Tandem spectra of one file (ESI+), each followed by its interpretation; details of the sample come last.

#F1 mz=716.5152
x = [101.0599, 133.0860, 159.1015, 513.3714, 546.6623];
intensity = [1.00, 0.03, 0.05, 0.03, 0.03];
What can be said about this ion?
Best ion formula, uncertain: C35H74NO13+. Confidence 0.70. CE 20.
Annotated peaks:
  101.0599: C5H9O2+
  159.1015: C8H15O3+

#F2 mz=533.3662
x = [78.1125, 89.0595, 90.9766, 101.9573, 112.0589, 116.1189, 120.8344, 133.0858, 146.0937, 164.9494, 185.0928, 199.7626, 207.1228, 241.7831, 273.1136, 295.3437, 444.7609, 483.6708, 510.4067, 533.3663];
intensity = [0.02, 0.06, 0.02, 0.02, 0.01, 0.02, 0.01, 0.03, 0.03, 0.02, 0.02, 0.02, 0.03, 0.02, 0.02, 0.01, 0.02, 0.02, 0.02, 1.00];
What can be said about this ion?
Low-mass fragments fit 133.0858 C6H13O3+, 116.1189 C5H14N3+, 89.0595 C4H9O2+. CE 20.

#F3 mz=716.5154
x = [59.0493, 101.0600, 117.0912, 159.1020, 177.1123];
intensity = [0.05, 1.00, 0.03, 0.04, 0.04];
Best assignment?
Best ion formula, uncertain: C35H74NO13+. Confidence 0.70. CE 20.
Annotated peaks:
  59.0493: C3H7O+
  101.0600: C5H9O2+
  159.1020: C8H15O3+
  177.1123: C8H17O4+

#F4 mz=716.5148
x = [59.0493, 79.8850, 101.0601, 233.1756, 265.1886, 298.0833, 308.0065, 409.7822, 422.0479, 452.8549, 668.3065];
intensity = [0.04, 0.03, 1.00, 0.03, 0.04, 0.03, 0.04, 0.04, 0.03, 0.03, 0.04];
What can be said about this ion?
Best ion formula, uncertain: C35H74NO13+. This scan alone may not settle the call. Confidence 0.69. CE 20.
Annotated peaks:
  59.0493: C3H7O+
  101.0601: C5H9O2+

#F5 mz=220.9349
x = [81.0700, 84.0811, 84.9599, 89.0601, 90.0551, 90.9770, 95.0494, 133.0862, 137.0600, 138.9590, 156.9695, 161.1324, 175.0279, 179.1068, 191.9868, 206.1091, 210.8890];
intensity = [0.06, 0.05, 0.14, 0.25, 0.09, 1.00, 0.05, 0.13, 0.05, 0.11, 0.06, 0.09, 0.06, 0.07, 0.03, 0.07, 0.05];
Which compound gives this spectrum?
Reads as inorganic or metal-containing ion. This scan alone may not settle the call. Confidence 0.78. CE 25.

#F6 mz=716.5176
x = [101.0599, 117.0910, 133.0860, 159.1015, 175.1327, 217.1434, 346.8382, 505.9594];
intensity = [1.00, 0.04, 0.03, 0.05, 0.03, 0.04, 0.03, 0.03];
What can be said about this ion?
Best ion formula, uncertain: C35H74NO13+. Confidence 0.70. CE 20.
Annotated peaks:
  101.0599: C5H9O2+
  159.1015: C8H15O3+

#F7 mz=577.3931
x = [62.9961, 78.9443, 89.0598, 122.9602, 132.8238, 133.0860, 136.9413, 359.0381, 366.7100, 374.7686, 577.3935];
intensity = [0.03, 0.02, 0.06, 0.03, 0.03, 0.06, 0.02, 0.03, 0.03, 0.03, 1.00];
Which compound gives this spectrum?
Low-mass fragments fit 133.0860 C6H13O3+, 89.0598 C4H9O2+. CE 20.

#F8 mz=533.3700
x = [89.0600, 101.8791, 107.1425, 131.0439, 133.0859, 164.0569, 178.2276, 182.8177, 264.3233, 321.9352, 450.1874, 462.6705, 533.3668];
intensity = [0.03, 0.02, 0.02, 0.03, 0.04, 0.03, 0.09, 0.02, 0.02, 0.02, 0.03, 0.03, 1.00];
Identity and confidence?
Low-mass fragments fit 164.0569 C6H6N5O+, 133.0859 C6H13O3+, 89.0600 C4H9O2+. CE 20.

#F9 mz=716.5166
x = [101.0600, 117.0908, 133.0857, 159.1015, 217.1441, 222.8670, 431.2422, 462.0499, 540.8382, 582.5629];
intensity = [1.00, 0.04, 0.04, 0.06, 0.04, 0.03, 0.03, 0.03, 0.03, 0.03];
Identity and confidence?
Best ion formula, uncertain: C35H74NO13+. Confidence 0.57. CE 20.
Structure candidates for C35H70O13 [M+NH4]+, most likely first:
  CCCCCCCCCCCCOCCOCCOCCOCCOCCOCCOCCOCCOCCOCCOCCC(=O)O 0.15
  CCCCCCCCCCOCCOCCOCCOCCOCCOCCOCCOCCOCCOCCOCCC(=O)OCC 0.04
  CCCCCCCC(=O)OCCOCCOCCOCCOCCOCCOCCOCCOCCOCCOCCOCCCCC 0.03
  not listed 0.78
Annotated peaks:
  101.0600: C5H9O2+
  159.1015: C8H15O3+

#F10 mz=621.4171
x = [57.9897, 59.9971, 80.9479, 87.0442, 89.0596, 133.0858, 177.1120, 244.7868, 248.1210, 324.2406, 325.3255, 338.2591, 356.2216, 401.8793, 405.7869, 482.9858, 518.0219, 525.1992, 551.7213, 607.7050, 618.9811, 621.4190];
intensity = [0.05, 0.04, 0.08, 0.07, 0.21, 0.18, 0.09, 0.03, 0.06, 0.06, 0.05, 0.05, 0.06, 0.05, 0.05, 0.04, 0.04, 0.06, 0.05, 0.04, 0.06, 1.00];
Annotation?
Low-mass fragments fit 133.0858 C6H13O3+, 89.0596 C4H9O2+, 87.0442 C4H7O2+. CE 20.

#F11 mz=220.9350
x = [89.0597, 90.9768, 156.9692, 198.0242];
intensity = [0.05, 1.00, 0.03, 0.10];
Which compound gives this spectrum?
Reads as inorganic or metal-containing ion. This scan alone may not settle the call. Confidence 0.78. CE 25.

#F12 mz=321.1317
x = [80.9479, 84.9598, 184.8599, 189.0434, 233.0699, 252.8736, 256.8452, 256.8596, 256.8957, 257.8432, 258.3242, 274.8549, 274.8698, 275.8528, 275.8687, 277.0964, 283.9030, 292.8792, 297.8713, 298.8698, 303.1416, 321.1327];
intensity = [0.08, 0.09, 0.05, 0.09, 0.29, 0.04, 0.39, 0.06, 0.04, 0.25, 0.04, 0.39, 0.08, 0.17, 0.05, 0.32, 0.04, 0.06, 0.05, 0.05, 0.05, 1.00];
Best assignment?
Composition C12H26KO7+; not identified further. This ion alone may not settle the call. Some main peaks are unassigned, so the spectrum may be mixed. CE 25.

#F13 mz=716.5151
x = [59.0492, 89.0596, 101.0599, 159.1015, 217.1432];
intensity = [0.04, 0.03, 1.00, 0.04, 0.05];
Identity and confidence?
Best ion formula, uncertain: C35H74NO13+. Confidence 0.70. CE 20.
Annotated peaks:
  101.0599: C5H9O2+
  217.1432: C11H21O4+

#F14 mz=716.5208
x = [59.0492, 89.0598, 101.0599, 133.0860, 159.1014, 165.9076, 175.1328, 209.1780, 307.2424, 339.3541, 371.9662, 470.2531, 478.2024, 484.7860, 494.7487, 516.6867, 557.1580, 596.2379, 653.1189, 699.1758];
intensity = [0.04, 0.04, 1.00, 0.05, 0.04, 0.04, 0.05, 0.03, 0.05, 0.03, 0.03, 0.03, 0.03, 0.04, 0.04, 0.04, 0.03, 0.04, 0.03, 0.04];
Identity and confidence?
Low-mass fragments fit 133.0860 C6H13O3+, 101.0599 C5H9O2+. CE 20.

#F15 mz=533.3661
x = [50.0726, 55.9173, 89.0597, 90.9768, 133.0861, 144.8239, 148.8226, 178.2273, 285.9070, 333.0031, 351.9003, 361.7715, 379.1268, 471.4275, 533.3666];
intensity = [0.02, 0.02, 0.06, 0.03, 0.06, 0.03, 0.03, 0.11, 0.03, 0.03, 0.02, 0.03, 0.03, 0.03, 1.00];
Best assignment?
Low-mass fragments fit 133.0861 C6H13O3+, 89.0597 C4H9O2+. CE 20.

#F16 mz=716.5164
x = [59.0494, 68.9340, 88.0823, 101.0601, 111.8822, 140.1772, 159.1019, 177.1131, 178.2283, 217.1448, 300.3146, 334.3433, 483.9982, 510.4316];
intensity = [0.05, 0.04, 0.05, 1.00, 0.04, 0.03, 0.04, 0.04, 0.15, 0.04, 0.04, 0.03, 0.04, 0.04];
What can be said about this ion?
Low-mass fragments fit 101.0601 C5H9O2+, 59.0494 C3H7O+. CE 20.

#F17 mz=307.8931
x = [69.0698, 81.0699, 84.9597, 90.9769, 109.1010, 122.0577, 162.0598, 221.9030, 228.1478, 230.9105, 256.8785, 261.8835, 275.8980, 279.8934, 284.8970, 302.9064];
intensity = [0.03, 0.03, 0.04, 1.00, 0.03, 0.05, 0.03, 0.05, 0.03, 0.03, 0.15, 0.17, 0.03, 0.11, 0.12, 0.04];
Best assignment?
Reads as inorganic or metal-containing ion. Confidence 0.80. CE 25.

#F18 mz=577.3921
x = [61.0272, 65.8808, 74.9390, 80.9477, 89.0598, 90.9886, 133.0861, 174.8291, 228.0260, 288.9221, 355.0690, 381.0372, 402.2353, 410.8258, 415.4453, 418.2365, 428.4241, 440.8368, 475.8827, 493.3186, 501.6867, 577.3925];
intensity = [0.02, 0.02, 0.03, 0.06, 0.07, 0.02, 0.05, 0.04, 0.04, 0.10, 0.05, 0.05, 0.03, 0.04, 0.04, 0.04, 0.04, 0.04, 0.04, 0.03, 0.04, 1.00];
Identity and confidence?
Low-mass fragments fit 133.0861 C6H13O3+, 89.0598 C4H9O2+. CE 20.

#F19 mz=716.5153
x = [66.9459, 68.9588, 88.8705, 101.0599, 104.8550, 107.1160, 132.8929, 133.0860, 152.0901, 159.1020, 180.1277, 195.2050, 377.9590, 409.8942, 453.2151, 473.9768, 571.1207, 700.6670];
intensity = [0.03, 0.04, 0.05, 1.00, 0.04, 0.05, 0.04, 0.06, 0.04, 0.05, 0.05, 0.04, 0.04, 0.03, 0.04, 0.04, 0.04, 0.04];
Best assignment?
Best ion formula, uncertain: C35H74NO13+. This scan alone may not settle the call. Confidence 0.69. CE 20.
Annotated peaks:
  101.0599: C5H9O2+
  133.0860: C6H13O3+
  159.1020: C8H15O3+

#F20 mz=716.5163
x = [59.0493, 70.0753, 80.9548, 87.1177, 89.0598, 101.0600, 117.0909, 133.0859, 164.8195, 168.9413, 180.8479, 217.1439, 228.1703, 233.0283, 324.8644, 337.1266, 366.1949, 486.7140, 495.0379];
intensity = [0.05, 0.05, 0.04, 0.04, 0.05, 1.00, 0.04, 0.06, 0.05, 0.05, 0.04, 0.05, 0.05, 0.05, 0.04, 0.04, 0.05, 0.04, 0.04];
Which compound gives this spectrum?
Low-mass fragments fit 133.0859 C6H13O3+, 101.0600 C5H9O2+, 59.0493 C3H7O+. CE 20.

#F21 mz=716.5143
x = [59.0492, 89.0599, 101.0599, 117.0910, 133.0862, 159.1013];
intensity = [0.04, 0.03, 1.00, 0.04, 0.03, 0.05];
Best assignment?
Best ion formula, uncertain: C35H74NO13+. Confidence 0.70. CE 20.
Annotated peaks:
  101.0599: C5H9O2+
  159.1013: C8H15O3+

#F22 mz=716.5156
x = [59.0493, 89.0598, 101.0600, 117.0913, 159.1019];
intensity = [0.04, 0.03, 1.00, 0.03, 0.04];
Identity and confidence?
Best ion formula, uncertain: C35H74NO13+. Confidence 0.70. CE 20.
Annotated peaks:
  101.0600: C5H9O2+
  159.1019: C8H15O3+

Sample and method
Organism listed for the study: Homo sapiens
Project: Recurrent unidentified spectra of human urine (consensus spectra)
